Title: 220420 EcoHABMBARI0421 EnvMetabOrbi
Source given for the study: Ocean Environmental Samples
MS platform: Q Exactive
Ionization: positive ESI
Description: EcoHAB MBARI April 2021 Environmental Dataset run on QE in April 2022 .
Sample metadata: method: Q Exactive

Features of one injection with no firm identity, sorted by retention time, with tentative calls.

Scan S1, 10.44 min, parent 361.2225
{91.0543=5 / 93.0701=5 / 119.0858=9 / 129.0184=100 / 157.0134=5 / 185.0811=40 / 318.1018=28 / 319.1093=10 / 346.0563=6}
[M+H]+ of C18H32O7; a weak lead is Tributyl citrate, CCCCOC(=O)CC(O)(CC(=O)OCCCC)C(=O)OCCCC or something close to it.
Peak assignments: 185.0811 C9H13O4+ (loss of C9H20O3); 157.0134 C6H5O5+; 129.0184 C5H5O4+; 119.0858 C9H11+; 93.0701 C7H9+; 91.0543 C7H7+

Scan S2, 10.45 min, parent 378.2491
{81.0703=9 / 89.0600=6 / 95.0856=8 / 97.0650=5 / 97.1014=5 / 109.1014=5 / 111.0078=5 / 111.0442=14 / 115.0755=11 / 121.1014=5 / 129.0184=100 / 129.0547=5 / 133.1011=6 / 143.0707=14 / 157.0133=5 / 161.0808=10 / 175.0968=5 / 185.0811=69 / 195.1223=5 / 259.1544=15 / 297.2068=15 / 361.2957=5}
[M+NH4]+ of C18H32O7; best candidate, uncertain: Tributyl citrate, CCCCOC(=O)CC(O)(CC(=O)OCCCC)C(=O)OCCCC.
Chance of each structure for C18H32O7 [M+NH4]+: 0.58 Tributyl citrate, CCCCOC(=O)CC(O)(CC(=O)OCCCC)C(=O)OCCCC; 0.10 tris(2-methylpropyl) 2-hydroxypropane-1,2,3-tricarboxylate, CC(C)COC(=O)CC(O)(CC(=O)OCC(C)C)C(=O)OCC(C)C; 0.04 CCCCOC(=O)CC(O)(CC(=O)OCC(C)C)C(=O)OCC(C)C; 0.28 none of these
Peak assignments: 297.2068 C17H29O4+ (loss of CH7NO3); 259.1544 C13H23O5+ (loss of C5H13NO2); 195.1223 C8H19O5+ (loss of C10H17NO2); 185.0811 C9H13O4+ (loss of C9H23NO3); 175.0968 C8H15O4+; 161.0808 C7H13O4+; 157.0133 C6H5O5+; 143.0707 C7H11O3+; 133.1011 C10H13+; 129.0547 C6H9O3+; 129.0184 C5H5O4+; 121.1014 C9H13+; 115.0755 C6H11O2+; 111.0442 C6H7O2+; 111.0078 C5H3O3+; 109.1014 C8H13+; 97.1014 C7H13+; 97.0650 C6H9O+; 95.0856 C7H11+; 89.0600 C4H9O2+; 81.0703 C6H9+

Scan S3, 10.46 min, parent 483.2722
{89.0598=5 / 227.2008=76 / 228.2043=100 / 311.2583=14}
Ion formula C22H44O9P+; adduct and structure open. Some main peaks are unassigned, so the spectrum may be mixed.

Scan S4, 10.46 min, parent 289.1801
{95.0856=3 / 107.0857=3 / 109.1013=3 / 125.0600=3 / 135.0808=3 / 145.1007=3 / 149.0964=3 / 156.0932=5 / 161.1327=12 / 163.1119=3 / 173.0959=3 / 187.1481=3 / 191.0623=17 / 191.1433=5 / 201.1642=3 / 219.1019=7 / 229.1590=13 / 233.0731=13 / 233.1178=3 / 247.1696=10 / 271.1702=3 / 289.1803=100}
Ion formula C18H25O3+; adduct and structure open.
Peak assignments: 289.1803 C18H25O3+ precursor; 271.1702 C18H23O2+ (loss of H2O); 247.1696 C16H23O2+ (loss of C2H2O); 233.1178 C14H17O3+ (loss of C4H8); 229.1590 C16H21O+ (loss of C2H4O2); 219.1019 C13H15O3+ (loss of C5H10); 201.1642 C15H21+ (loss of C3H4O3); 191.1433 C13H19O+ (loss of C5H6O2); 187.1481 C14H19+ (loss of C4H6O3); 173.0959 C12H13O+ (loss of C6H12O2); 163.1119 C11H15O+ (loss of C7H10O2); 161.1327 C12H17+ (loss of C6H8O3); 156.0932 C12H12+•; 149.0964 C10H13O+ (loss of C8H12O2); 145.1007 C11H13+ (loss of C7H12O3); 135.0808 C9H11O+ (loss of C9H14O2); 125.0600 C7H9O2+ (loss of C11H16O); 109.1013 C8H13+ (loss of C10H12O3); 107.0857 C8H11+ (loss of C10H14O3); 95.0856 C7H11+ (loss of C11H14O3)

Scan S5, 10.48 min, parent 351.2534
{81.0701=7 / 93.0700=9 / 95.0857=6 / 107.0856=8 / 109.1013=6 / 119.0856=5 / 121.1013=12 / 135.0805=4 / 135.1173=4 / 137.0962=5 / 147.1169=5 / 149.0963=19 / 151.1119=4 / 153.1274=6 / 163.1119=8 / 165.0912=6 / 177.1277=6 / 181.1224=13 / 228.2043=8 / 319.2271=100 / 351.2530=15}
C21H35O4+; most likely C21H34O4 as [M+H]+. No structure assigned.
Peak assignments: 351.2530 C21H35O4+ precursor; 319.2271 C20H31O3+ (loss of CH4O); 181.1224 C11H17O2+ (loss of C10H18O2); 177.1277 C12H17O+ (loss of C9H18O3); 165.0912 C10H13O2+ (loss of C11H22O2); 163.1119 C11H15O+ (loss of C10H20O3); 153.1274 C10H17O+ (loss of C11H18O3); 151.1119 C10H15O+; 149.0963 C10H13O+; 147.1169 C11H15+; 137.0962 C9H13O+; 135.1173 C10H15+; 135.0805 C9H11O+; 121.1013 C9H13+; 119.0856 C9H11+; 109.1013 C8H13+; 107.0856 C8H11+; 95.0857 C7H11+; 93.0700 C7H9+; 81.0701 C6H9+

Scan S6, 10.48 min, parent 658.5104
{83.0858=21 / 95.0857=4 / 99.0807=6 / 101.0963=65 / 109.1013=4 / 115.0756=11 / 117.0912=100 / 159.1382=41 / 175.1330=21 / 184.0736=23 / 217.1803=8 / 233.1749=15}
C33H72NO11+; most likely C33H68O11 as [M+NH4]+. No structure assigned. Class: Organooxygen compounds.
Chance of each structure for C33H68O11 [M+NH4]+: 0.16 CCCOC(C)COC(C)COC(C)COC(C)COC(C)COC(C)COC(C)COC(C)COC(C)COC(C)CO; 0.12 CC(O)COC(C)COC(C)COC(C)COC(C)COC(C)COC(C)COC(C)COC(C)COC(C)COC(C)C (in silico); 0.72 none of these
Peak assignments: 233.1749 C12H25O4+; 217.1803 C12H25O3+; 184.0736 C9H12O4+•; 175.1330 C9H19O3+; 159.1382 C9H19O2+; 117.0912 C6H13O2+; 115.0756 C6H11O2+; 109.1013 C8H13+; 101.0963 C6H13O+; 99.0807 C6H11O+; 95.0857 C7H11+; 83.0858 C6H11+

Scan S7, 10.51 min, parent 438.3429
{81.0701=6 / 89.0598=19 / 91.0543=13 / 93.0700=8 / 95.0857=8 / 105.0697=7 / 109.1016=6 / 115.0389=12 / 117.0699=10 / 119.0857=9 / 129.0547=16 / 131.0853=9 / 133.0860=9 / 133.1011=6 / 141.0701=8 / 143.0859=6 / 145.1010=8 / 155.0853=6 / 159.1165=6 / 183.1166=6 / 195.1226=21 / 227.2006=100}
[M+NH4]+ of C22H44O7; a weak lead is CCCCCCCCCCCC(=O)OCCOCCOCCOCCOCCO or something close to it.
Chance of each structure for C22H44O7 [M+NH4]+: 0.35 CCCCCCCCCCCC(=O)OCCOCCOCCOCCOCCO; 0.65 none of these
Peak assignments: 227.2006 C14H27O2+; 195.1226 C8H19O5+; 183.1166 C14H15+; 159.1165 C12H15+; 155.0853 C12H11+; 145.1010 C11H13+; 143.0859 C11H11+; 141.0701 C11H9+; 133.1011 C10H13+; 133.0860 C6H13O3+; 131.0853 C10H11+; 129.0547 C6H9O3+; 119.0857 C9H11+; 117.0699 C9H9+; 115.0389 C5H7O3+; 109.1016 C8H13+; 105.0697 C8H9+; 95.0857 C7H11+; 93.0700 C7H9+; 91.0543 C7H7+; 89.0598 C4H9O2+; 81.0701 C6H9+

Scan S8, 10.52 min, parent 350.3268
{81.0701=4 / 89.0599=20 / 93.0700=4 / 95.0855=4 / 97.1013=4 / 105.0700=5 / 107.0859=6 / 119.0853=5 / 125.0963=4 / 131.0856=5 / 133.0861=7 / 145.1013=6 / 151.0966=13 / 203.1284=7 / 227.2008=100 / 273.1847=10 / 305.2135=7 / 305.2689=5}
C19H44NO4+; most likely C19H40O4 as [M+NH4]+. No structure assigned. Some main peaks are unassigned, so the spectrum may be mixed.

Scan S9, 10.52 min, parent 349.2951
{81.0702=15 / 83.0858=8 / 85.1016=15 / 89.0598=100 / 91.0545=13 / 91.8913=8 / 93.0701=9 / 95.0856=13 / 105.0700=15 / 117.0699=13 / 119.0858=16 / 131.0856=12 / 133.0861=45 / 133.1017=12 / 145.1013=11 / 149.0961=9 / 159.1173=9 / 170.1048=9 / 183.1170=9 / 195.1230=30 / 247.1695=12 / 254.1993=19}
Best ion formula, uncertain: C19H41O5+.
Peak assignments: 195.1230 C8H19O5+ (loss of C11H22); 159.1173 C12H15+ (loss of C7H26O5); 149.0961 C10H13O+; 145.1013 C11H13+; 133.1017 C10H13+; 131.0856 C10H11+; 119.0858 C9H11+; 117.0699 C9H9+; 105.0700 C8H9+; 95.0856 C7H11+; 93.0701 C7H9+; 91.0545 C7H7+; 85.1016 C6H13+; 83.0858 C6H11+; 81.0702 C6H9+

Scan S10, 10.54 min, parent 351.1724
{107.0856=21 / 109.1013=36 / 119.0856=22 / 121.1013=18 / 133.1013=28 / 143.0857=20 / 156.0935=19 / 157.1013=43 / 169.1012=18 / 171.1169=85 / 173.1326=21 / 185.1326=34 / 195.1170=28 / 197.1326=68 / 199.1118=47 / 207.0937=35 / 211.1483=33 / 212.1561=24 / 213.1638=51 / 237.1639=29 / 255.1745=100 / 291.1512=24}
Best ion formula, uncertain: C21H28KO2+. Another ion of the same compound would help confirm this.
Peak assignments: 291.1512 C19H24K+ (loss of C2H4O2); 255.1745 C18H23O+ (loss of C3H5KO); 237.1639 C18H21+ (loss of C3H7KO2); 213.1638 C16H21+ (loss of C5H7KO2); 212.1561 C16H20+•; 211.1483 C16H19+ (loss of C5H9KO2); 199.1118 C14H15O+ (loss of C7H13KO); 197.1326 C15H17+ (loss of C6H11KO2); 195.1170 C15H15+ (loss of C6H13KO2); 185.1326 C14H17+ (loss of C7H11KO2); 173.1326 C13H17+ (loss of C8H11KO2); 171.1169 C13H15+ (loss of C8H13KO2); 169.1012 C13H13+ (loss of C8H15KO2); 157.1013 C12H13+ (loss of C9H15KO2); 156.0935 C12H12+•; 143.0857 C11H11+; 133.1013 C10H13+; 121.1013 C9H13+; 119.0856 C9H11+; 109.1013 C8H13+; 107.0856 C8H11+

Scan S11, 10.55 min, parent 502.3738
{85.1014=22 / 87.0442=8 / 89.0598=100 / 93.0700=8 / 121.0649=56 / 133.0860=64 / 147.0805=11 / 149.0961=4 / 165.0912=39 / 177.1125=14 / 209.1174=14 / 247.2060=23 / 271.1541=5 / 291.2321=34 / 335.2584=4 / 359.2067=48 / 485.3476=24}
[M+NH4]+ of C27H48O7; a weak lead is CCCCCCCCCc1ccc(OCCOCCOCCOCCOCCOCCO)cc1 or something close to it.
Chance of each structure for C27H48O7 [M+NH4]+: 0.21 CCCCCCC(C)(C)c1ccc(OCCOCCOCCOCCOCCOCCO)cc1; 0.14 CCCCCCCCCc1ccc(OCCOCCOCCOCCOCCOCCO)cc1; 0.65 none of these
Peak assignments: 485.3476 C27H49O7+ (loss of NH3); 359.2067 C18H31O7+ (loss of C9H21N); 271.1541 C14H23O5+; 247.2060 C17H27O+; 209.1174 C12H17O3+; 165.0912 C10H13O2+; 149.0961 C10H13O+; 147.0805 C10H11O+; 121.0649 C8H9O+; 93.0700 C7H9+; 87.0442 C4H7O2+; 85.1014 C6H13+

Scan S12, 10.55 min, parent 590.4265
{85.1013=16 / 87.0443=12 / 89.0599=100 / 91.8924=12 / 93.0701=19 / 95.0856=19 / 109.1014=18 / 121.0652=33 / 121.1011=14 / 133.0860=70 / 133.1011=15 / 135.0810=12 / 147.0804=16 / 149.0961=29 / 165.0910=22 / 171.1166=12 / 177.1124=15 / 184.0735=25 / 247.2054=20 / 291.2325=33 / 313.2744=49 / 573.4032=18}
[M+NH4]+ of C31H56O9; a weak lead is CCCCCCCCCc1ccc(OCCOCCOCCOCCOCCOCCOCCOCCO)cc1 or something close to it.
Chance of each structure for C31H56O9 [M+NH4]+: 0.24 CCCCCCCCCc1ccc(OCCOCCOCCOCCOCCOCCOCCOCCO)cc1; 0.08 CCCCCCC(C)(C)c1ccc(OCCOCCOCCOCCOCCOCCOCCOCCO)cc1; 0.08 CCCCCCCCCc1ccccc1OCCOCCOCCOCCOCCOCCOCCOCCO; 0.60 none of these
Peak assignments: 313.2744 C19H37O3+; 291.2325 C19H31O2+; 247.2054 C17H27O+; 184.0735 C9H12O4+•; 171.1166 C13H15+; 165.0910 C10H13O2+; 149.0961 C10H13O+; 147.0804 C10H11O+; 135.0810 C9H11O+; 133.1011 C10H13+; 121.1011 C9H13+; 121.0652 C8H9O+; 109.1014 C8H13+; 95.0856 C7H11+; 93.0701 C7H9+; 87.0443 C4H7O2+; 85.1013 C6H13+

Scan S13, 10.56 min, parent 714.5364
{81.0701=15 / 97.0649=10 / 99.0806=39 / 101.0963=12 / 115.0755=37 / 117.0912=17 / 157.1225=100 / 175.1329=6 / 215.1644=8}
Best ion formula, uncertain: C36H76NO12+.
Chance of each structure for C36H72O12 [M+NH4]+: 0.17 C=CCOCC(C)OCC(C)OCC(C)OCC(C)OCC(C)OCC(C)OCC(C)OCC(C)OCC(C)OCC(C)OCC(C)O (in silico); 0.83 none of these
Peak assignments: 215.1644 C12H23O3+; 175.1329 C9H19O3+; 157.1225 C9H17O2+; 117.0912 C6H13O2+; 115.0755 C6H11O2+; 101.0963 C6H13O+; 99.0806 C6H11O+; 97.0649 C6H9O+; 81.0701 C6H9+

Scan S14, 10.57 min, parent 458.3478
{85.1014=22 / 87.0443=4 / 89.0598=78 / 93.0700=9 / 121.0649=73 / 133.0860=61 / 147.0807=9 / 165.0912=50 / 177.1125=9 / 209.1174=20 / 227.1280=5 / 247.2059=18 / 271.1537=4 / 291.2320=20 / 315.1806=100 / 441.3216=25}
[M+NH4]+ of C25H44O6; a weak lead is CCCCCCCCCc1ccc(OCCOCCOCCOCCOCCO)cc1 or something close to it. Class: Benzene and substituted derivatives.
Chance of each structure for C25H44O6 [M+NH4]+: 0.28 CCCCCCC(C)(C)c1ccc(OCCOCCOCCOCCOCCO)cc1; 0.14 CCCCCCCCCc1ccc(OCCOCCOCCOCCOCCO)cc1; 0.58 none of these
Peak assignments: 441.3216 C25H45O6+ (loss of NH3); 315.1806 C16H27O6+ (loss of C9H21N); 271.1537 C14H23O5+ (loss of C11H25NO); 247.2059 C17H27O+; 227.1280 C12H19O4+; 209.1174 C12H17O3+; 165.0912 C10H13O2+; 147.0807 C10H11O+; 121.0649 C8H9O+; 93.0700 C7H9+; 87.0443 C4H7O2+; 85.1014 C6H13+

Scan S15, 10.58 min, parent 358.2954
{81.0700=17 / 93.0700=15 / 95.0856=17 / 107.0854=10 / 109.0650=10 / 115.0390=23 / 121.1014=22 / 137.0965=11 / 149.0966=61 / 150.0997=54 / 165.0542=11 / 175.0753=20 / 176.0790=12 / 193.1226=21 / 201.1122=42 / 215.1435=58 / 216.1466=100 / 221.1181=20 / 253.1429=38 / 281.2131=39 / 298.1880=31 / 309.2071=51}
Best ion formula, uncertain: C20H40NO4+. The call may need more than this one scan. Some main peaks are unassigned, so the spectrum may be mixed.

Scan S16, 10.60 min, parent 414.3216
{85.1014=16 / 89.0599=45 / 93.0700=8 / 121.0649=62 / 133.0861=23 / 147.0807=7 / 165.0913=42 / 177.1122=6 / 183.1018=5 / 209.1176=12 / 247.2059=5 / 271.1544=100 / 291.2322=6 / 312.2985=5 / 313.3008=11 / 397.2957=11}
C23H44NO5+; most likely C23H40O5 as [M+NH4]+. No structure assigned.
Chance of each structure for C23H40O5 [M+NH4]+: 0.30 CCCCCCC(C)(C)c1ccc(OCCOCCOCCOCCO)cc1; 0.70 none of these
Peak assignments: 397.2957 C23H41O5+ (loss of NH3); 271.1544 C14H23O5+ (loss of C9H21N); 209.1176 C12H17O3+; 183.1018 C10H15O3+; 165.0913 C10H13O2+; 147.0807 C10H11O+; 121.0649 C8H9O+; 93.0700 C7H9+; 85.1014 C6H13+

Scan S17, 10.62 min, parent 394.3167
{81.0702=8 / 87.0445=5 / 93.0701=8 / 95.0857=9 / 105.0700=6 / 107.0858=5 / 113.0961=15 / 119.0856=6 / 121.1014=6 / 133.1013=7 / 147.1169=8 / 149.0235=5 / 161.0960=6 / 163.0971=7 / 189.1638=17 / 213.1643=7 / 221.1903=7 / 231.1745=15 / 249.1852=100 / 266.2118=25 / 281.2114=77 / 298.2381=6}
Ion formula C20H44NO6+; adduct and structure open. This scan alone may not settle the call. Some main peaks are unassigned, so the spectrum may be mixed.

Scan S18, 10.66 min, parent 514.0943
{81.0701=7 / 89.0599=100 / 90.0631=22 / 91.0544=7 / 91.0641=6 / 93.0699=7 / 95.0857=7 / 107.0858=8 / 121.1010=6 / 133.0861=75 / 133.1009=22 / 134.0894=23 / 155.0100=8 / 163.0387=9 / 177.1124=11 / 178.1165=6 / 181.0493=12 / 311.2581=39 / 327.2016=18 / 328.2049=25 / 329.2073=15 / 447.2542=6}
Fragments with one fitting formula: 133.1009 C10H13+, 133.0861 C6H13O3+, 121.1010 C9H13+, 107.0858 C8H11+, 95.0857 C7H11+, 93.0699 C7H9+, 91.0544 C7H7+, 89.0599 C4H9O2+, 81.0701 C6H9+. Often a marker: 133.0861 (polyethylene glycol unit), 89.0599 (polyethylene glycol unit); isomers are possible.

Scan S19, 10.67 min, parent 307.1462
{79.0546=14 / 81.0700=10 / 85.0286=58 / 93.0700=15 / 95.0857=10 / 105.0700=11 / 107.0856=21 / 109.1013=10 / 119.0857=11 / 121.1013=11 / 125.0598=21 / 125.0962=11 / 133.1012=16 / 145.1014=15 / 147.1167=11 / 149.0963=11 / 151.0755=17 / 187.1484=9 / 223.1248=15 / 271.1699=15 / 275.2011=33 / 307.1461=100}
Ion formula C19H24KO+; adduct and structure open. Another ion of the same compound would help confirm this.
Peak assignments: 307.1461 C19H24KO+ precursor; 187.1484 C14H19+ (loss of C5H5KO); 149.0963 C10H13O+ (loss of C9H11K); 147.1167 C11H15+ (loss of C8H9KO); 145.1014 C11H13+ (loss of C8H11KO); 133.1012 C10H13+ (loss of C9H11KO); 125.0962 C8H13O+ (loss of C11H11K); 121.1013 C9H13+ (loss of C10H11KO); 119.0857 C9H11+ (loss of C10H13KO); 109.1013 C8H13+ (loss of C11H11KO); 107.0856 C8H11+; 105.0700 C8H9+; 95.0857 C7H11+; 93.0700 C7H9+; 81.0700 C6H9+; 79.0546 C6H7+

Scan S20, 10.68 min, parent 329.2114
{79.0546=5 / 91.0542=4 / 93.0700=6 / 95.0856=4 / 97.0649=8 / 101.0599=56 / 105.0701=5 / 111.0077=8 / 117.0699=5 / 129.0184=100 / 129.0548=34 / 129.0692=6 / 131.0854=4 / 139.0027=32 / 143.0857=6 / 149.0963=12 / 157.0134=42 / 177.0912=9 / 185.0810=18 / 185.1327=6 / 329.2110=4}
Ion formula C21H29O3+; adduct and structure open. Some main peaks are unassigned, so the spectrum may be mixed.

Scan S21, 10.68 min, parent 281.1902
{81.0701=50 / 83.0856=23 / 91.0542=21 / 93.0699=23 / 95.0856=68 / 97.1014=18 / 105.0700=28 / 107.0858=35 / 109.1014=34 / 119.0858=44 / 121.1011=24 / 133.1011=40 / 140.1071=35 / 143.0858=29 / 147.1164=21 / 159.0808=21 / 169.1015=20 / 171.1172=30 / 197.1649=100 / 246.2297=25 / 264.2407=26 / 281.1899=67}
Ion formula C20H25O+; adduct and structure open.
Peak assignments: 281.1899 C20H25O+ precursor; 171.1172 C13H15+ (loss of C7H10O); 169.1015 C13H13+ (loss of C7H12O); 159.0808 C11H11O+ (loss of C9H14); 147.1164 C11H15+ (loss of C9H10O); 143.0858 C11H11+ (loss of C9H14O); 133.1011 C10H13+ (loss of C10H12O); 121.1011 C9H13+ (loss of C11H12O); 119.0858 C9H11+ (loss of C11H14O); 109.1014 C8H13+ (loss of C12H12O); 107.0858 C8H11+ (loss of C12H14O); 105.0700 C8H9+ (loss of C12H16O); 97.1014 C7H13+ (loss of C13H12O); 95.0856 C7H11+ (loss of C13H14O); 93.0699 C7H9+ (loss of C13H16O); 91.0542 C7H7+ (loss of C13H18O); 83.0856 C6H11+ (loss of C14H14O); 81.0701 C6H9+

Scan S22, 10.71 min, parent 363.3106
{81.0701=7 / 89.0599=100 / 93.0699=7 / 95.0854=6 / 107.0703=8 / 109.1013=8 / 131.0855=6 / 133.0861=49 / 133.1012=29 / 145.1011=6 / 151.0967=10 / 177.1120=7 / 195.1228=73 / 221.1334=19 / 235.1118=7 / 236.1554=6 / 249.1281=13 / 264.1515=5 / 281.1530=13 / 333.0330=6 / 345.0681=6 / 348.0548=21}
[M+H]+ of C20H42O5; probably 3,6,9,12-Tetraoxatetracosan-1-ol, CCCCCCCCCCCCOCCOCCOCCOCCO or a near isomer.
Chance of each structure for C20H42O5 [M+H]+: 0.22 3,6,9,12-Tetraoxatetracosan-1-ol, CCCCCCCCCCCCOCCOCCOCCOCCO; 0.78 none of these
Peak assignments: 195.1228 C8H19O5+ (loss of C12H24); 151.0967 C6H15O4+; 145.1011 C11H13+; 133.1012 C10H13+; 131.0855 C10H11+; 109.1013 C8H13+; 107.0703 C4H11O3+; 95.0854 C7H11+; 93.0699 C7H9+; 81.0701 C6H9+
